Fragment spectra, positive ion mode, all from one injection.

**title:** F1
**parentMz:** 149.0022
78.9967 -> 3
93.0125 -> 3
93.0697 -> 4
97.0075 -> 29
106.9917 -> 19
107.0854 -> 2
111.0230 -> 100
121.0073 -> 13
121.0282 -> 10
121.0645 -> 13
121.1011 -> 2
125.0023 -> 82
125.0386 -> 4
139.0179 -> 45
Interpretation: Mass differences fit CO to 121.0073, C2H2O to 106.9917. Retention 91 s.

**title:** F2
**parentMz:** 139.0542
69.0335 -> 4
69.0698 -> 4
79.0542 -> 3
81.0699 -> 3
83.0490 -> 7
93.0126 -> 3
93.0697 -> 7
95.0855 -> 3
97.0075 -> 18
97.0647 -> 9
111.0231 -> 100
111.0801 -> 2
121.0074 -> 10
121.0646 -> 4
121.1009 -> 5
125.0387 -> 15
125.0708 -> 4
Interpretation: Mass differences fit C2H4 to 111.0231, C3H6 to 97.0075. Formula candidates: C11H7+, score 0.56. Retention 91 s.

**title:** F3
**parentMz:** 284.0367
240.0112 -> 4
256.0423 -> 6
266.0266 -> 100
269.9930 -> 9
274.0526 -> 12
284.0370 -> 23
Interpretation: Mass differences fit H2O to 266.0266. Formula candidates: C15H10NO3S+, score 0.41. Retention 91 s.

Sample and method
Instrument: Q Exactive HF
Method: LC-HRMS Q Exactive HF, positive mode
Material: river surface water
Extract: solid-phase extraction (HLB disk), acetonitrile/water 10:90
Setting: river, Luxembourg monitoring
Title: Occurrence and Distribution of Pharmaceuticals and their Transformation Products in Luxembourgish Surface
